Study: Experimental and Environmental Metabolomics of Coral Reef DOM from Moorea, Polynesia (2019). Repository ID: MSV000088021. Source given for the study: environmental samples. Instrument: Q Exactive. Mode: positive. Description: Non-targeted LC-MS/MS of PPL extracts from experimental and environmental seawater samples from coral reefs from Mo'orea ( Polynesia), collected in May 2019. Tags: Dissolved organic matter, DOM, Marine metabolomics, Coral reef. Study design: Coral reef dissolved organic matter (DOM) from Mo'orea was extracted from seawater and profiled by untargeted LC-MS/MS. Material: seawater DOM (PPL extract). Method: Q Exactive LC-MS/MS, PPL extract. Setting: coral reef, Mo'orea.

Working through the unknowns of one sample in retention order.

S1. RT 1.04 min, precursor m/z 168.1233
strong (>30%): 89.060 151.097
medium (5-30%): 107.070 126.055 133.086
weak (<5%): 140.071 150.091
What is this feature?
Likely Triethylene glycol, OCCOCCOCCO (C6H14O4, [M+NH4]+). Estimated probability 0.81.
Peaks: 89.060 C4H9O2+ (*CCOCCO) | 107.070 C4H11O3+ (*OCCOCCO) | 133.086 C6H13O3+ (H2O + NH3 lost) | 151.097 C6H15O4+ (NH3 lost)
Structure candidates for C6H14O4 [M+NH4]+, most likely first: 81% Triethylene glycol, OCCOCCOCCO | 19% none of these

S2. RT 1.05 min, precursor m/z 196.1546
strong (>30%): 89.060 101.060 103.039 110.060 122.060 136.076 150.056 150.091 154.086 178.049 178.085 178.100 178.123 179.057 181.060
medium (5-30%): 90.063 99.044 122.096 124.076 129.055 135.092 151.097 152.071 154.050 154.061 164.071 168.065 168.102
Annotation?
Best ion formula, uncertain: C8H22NO4+. This scan alone may not settle the call.

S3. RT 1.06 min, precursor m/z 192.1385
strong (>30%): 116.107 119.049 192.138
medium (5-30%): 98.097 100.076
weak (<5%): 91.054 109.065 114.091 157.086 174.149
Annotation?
Likely DEET, CCN(CC)C(=O)c1cccc(C)c1 (C12H17NO, [M+H]+). Estimated probability 0.78.
Peaks: 98.097 C6H12N+ (C6H6O lost) | 100.076 C5H10NO+ (*C(=O)N(CC)CC) | 116.107 C6H14NO+ (C6H4 lost) | 119.049 C8H7O+ (*C(=O)c1cccc(C)c1) | 192.138 C12H18NO+ precursor
Structure candidates for C12H17NO [M+H]+, most likely first: 78% DEET, CCN(CC)C(=O)c1cccc(C)c1 | 5% N,N-diethyl-4-methylbenzamide, CCN(CC)C(=O)c1ccc(C)cc1 | 17% none of these

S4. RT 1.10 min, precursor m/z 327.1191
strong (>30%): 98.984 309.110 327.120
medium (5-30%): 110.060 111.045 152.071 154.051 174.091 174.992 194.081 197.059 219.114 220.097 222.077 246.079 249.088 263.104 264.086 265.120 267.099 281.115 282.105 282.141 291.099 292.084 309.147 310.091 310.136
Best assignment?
Composition C14H19N2O7+; not identified further.

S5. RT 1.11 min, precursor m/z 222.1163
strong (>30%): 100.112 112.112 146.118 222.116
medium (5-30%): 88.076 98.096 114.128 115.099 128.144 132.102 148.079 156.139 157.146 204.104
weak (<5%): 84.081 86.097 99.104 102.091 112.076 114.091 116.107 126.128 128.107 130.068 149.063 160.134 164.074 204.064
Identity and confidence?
Tentative formulas, best first: C9H20NO3S+ 0.74. If right, neutral C9H19NO3S, [M+H]+. If C9H20NO3S+: fragment formulas: 164.074 C6H14NO2S+, 156.139 C9H18NO+, 149.063 C6H13O2S+, 148.079 C6H14NOS+, 146.118 C7H16NO2+, 132.102 C6H14NO2+, 128.144 C8H18N+, 128.107 C7H14NO+, 126.128 C8H16N+, 116.107 C6H14NO+, 114.128 C7H16N+, 114.091 C6H12NO+, 112.112 C7H14N+, 112.076 C6H10NO+, 100.112 C6H14N+, 98.096 C6H12N+, 88.076 C4H10NO+, 84.081 C5H10N+. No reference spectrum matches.

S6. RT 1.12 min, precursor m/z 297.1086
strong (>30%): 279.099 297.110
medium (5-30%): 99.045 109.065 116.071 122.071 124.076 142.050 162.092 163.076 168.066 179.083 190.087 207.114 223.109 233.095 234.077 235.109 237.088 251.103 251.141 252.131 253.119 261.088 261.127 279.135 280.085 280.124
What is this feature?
Composition C13H17N2O6+; not identified further. This scan alone may not settle the call.

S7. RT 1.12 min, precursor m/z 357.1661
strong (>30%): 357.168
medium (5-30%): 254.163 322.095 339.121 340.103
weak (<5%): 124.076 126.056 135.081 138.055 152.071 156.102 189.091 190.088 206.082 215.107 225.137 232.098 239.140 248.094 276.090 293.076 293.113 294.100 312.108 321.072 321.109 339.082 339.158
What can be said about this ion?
Neutral losses: C2H7N to 312.108. Fragments with one fitting formula: 156.102 C8H14NO2+, 152.071 C8H10NO2+, 138.055 C7H8NO2+, 126.056 C6H8NO2+, 124.076 C7H10NO+. Formula: undetermined. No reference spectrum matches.

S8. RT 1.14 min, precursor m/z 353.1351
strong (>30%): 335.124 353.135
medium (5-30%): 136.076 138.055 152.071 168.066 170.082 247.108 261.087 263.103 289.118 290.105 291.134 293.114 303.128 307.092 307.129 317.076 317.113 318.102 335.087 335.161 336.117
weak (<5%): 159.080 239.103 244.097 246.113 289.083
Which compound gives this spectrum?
Best ion formula, uncertain: C16H21N2O7+. Estimated probability 0.85.
Peaks: 136.076 C8H10NO+ | 138.055 C7H8NO2+ | 152.071 C8H10NO2+ | 159.080 C11H11O+ (C5H10N2O6 lost) | 168.066 C8H10NO3+ (C8H11NO4 lost) | 170.082 C8H12NO3+ (C8H9NO4 lost) | 239.103 C11H15N2O4+ (C5H6O3 lost) | 244.097 C14H14NO3+ (C2H7NO4 lost) | 246.113 C14H16NO3+ (C2H5NO4 lost) | 247.108 C13H15N2O3+ (C3H6O4 lost) | 261.087 C13H13N2O4+ (C3H8O3 lost) | 263.103 C13H15N2O4+ (C3H6O3 lost) | 289.083 C14H13N2O5+ (C2H8O2 lost) | 289.118 C15H17N2O4+ (CH2O2 + H2O lost) | 291.134 C15H19N2O4+ (CH2O3 lost) | 293.114 C14H17N2O5+ (C2H4O2 lost) | 307.092 C14H15N2O6+ (C2H6O lost) | 307.129 C15H19N2O5+ (CH2O2 lost) | 317.113 C16H17N2O5+ (2 H2O lost) | 335.124 C16H19N2O6+ (H2O lost) | 353.135 C16H21N2O7+ precursor

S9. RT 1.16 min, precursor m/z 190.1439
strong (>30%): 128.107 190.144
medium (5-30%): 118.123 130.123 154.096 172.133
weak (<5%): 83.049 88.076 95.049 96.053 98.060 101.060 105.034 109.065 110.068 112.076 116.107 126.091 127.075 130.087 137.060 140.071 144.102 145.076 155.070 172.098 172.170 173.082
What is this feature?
Ion C9H20NO3+, likely [M+H]+ of C9H19NO3; structure open. Estimated probability 0.85.
Peaks: 88.076 C4H10NO+ (C5H10O2 lost) | 95.049 C6H7O+ (C3H13NO2 lost) | 101.060 C5H9O2+ (C4H11NO lost) | 112.076 C6H10NO+ (C3H10O2 lost) | 118.123 C6H16NO+ (C3H4O2 lost) | 128.107 C7H14NO+ (C2H6O2 lost) | 130.087 C6H12NO2+ (C3H8O lost) | 130.123 C7H16NO+ (C2H4O2 lost) | 144.102 C7H14NO2+ (C2H6O lost) | 172.133 C9H18NO2+ (H2O lost) | 190.144 C9H20NO3+ precursor

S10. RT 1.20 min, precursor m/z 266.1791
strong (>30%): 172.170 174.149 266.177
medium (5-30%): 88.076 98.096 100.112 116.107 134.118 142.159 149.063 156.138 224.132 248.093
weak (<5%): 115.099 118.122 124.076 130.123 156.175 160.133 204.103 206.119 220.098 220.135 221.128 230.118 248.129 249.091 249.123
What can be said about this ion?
Neutral losses: C3H6 to 224.132. Fragments with one fitting formula: 174.149 C9H20NO2+, 172.170 C10H22NO+, 142.159 C9H20N+, 134.118 C6H16NO2+, 130.123 C7H16NO+, 116.107 C6H14NO+, 100.112 C6H14N+, 88.076 C4H10NO+. Formula: undetermined. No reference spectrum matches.

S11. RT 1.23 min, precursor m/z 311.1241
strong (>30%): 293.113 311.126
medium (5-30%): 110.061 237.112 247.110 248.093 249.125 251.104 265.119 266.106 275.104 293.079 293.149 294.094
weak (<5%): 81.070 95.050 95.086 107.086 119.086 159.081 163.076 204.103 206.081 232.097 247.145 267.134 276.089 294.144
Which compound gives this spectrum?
Ion C14H19N2O6+, likely [M+H]+ of C14H18N2O6; structure open. Estimated probability 0.84.
Peaks: 81.070 C6H9+ | 95.050 C6H7O+ | 95.086 C7H11+ | 107.086 C8H11+ | 110.061 C6H8NO+ | 119.086 C9H11+ (C5H8N2O6 lost) | 159.081 C11H11O+ (C3H8N2O5 lost) | 163.076 C10H11O2+ (C4H8N2O4 lost) | 206.081 C11H12NO3+ (C3H7NO3 lost) | 232.097 C13H14NO3+ (CH5NO3 lost) | 237.112 C13H17O4+ (CH2N2O2 lost) | 251.104 C12H15N2O4+ (C2H4O2 lost) | 265.119 C13H17N2O4+ (CH2O2 lost) | 267.134 C13H19N2O4+ (CO2 lost) | 293.113 C14H17N2O5+ (H2O lost) | 311.126 C14H19N2O6+ precursor

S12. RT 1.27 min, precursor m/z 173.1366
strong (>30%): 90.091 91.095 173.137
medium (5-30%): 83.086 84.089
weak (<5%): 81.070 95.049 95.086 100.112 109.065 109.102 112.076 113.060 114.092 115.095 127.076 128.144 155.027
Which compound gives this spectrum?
Composition C9H18NO2+; not identified further. The selected precursor is its M+1 isotope peak. Estimated probability 0.98.

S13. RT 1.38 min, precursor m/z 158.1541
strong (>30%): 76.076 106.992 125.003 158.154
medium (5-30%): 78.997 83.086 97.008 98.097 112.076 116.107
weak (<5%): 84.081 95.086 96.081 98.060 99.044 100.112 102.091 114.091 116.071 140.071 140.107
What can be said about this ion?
Ion C9H20NO+, likely [M+H]+ of C9H19NO; structure open.

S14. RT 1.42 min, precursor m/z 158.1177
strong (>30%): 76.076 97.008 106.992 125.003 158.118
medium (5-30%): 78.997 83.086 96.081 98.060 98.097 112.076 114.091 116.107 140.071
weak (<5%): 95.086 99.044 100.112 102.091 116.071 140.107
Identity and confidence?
Composition C8H16NO2+; not identified further.

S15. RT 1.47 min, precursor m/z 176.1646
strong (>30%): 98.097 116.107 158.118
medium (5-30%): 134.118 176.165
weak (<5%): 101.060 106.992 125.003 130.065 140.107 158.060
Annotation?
Ion C9H22NO2+, likely [M+H]+ of C9H21NO2; structure open. Estimated probability 0.93.
Peaks: 98.097 C6H12N+ (C3H10O2 lost) | 116.107 C6H14NO+ (C3H8O lost) | 134.118 C6H16NO2+ (C3H6 lost) | 176.165 C9H22NO2+ precursor

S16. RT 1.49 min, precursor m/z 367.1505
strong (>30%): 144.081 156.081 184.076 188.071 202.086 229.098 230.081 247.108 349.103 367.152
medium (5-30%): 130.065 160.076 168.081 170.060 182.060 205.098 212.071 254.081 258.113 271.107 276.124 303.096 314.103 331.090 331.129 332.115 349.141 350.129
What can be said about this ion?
Neutral losses: H2O to 349.141, 2 H2O to 331.129, C6H10O5 to 205.098. Tentative formulas, best first: C17H23N2O7+ 0.91. If right, neutral C17H22N2O7, [M+H]+. If C17H23N2O7+: main product ions: 349.141 C17H21N2O6+, 331.129 C17H19N2O5+, 314.103 C17H16NO5+, 276.124 C15H18NO4+, 271.107 C15H15N2O3+, 258.113 C15H16NO3+, 254.081 C15H12NO3+, 247.108 C13H15N2O3+, 230.081 C13H12NO3+, 229.098 C13H13N2O2+, 205.098 C11H13N2O2+, 202.086 C12H12NO2+, 188.071 C11H10NO2+, 184.076 C12H10NO+, 182.060 C12H8NO+, 170.060 C11H8NO+, 168.081 C12H10N+, 160.076 C10H10NO+, 156.081 C11H10N+, 144.081 C10H10N+, 130.065 C9H8N+. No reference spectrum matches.

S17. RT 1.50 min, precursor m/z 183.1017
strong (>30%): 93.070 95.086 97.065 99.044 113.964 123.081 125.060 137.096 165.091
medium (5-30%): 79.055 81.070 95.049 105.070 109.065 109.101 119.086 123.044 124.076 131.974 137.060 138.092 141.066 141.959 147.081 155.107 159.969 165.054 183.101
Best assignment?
Ion C10H15O3+, likely [M+H]+ of C10H14O3; structure open. Estimated probability 0.83.
Peaks: 79.055 C6H7+ (C4H8O3 lost) | 81.070 C6H9+ (C4H6O3 lost) | 93.070 C7H9+ (C3H6O3 lost) | 95.049 C6H7O+ (C4H8O2 lost) | 95.086 C7H11+ (C3H4O3 lost) | 97.065 C6H9O+ (C4H6O2 lost) | 99.044 C5H7O2+ (C5H8O lost) | 105.070 C8H9+ (C2H6O3 lost) | 109.065 C7H9O+ (C3H6O2 lost) | 109.101 C8H13+ (C2H2O3 lost) | 119.086 C9H11+ (CH2O2 + H2O lost) | 123.044 C7H7O2+ (C3H8O lost) | 123.081 C8H11O+ (C2H4O2 lost) | 125.060 C7H9O2+ (C3H6O lost) | 137.060 C8H9O2+ (C2H6O lost) | 137.096 C9H13O+ (CH2O2 lost) | 147.081 C10H11O+ (2 H2O lost) | 155.107 C9H15O2+ (CO lost) | 165.091 C10H13O2+ (H2O lost) | 183.101 C10H15O3+ precursor

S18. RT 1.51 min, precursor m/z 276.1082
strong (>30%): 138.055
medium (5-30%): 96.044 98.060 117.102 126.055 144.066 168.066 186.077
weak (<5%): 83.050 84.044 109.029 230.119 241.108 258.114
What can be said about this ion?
Likely N-Acetylmuramic Acid, CC(=O)NC1C(O)OC(CO)C(O)C1OC(C)C(=O)O (C11H19NO8, [M+H-H2O]+). Class: Organooxygen compounds. Estimated probability 0.76.
Peaks: 96.044 C5H6NO+ (C6H12O6 lost) | 98.060 C5H8NO+ (C6H10O6 lost) | 126.055 C6H8NO2+ (C5H10O5 lost) | 138.055 C7H8NO2+ (C4H10O5 lost) | 144.066 C6H10NO3+ (C5H8O4 lost) | 168.066 C8H10NO3+ (C3H8O4 lost) | 186.077 C8H12NO4+ (C3H6O3 lost)
Structure candidates, most likely first: 76% N-Acetylmuramic Acid, CC(=O)NC1C(O)OC(CO)C(O)C1OC(C)C(=O)O as [M+H-H2O]+ | 13% CC(O)=NC1C2OCC(O2)C(O)C1OC(C)C(=O)O as [M+H]+ | 11% none of these

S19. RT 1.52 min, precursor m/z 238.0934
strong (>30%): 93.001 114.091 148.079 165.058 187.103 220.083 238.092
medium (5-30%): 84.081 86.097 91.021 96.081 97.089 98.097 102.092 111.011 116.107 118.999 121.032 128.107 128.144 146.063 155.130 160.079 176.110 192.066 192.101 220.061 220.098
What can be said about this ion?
Neutral losses: H2O to 220.083. Fragments with one fitting formula: 116.107 C6H14NO+, 114.091 C6H12NO+, 102.092 C5H12NO+, 98.097 C6H12N+, 96.081 C6H10N+, 86.097 C5H12N+, 84.081 C5H10N+. Formula: undetermined. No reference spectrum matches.
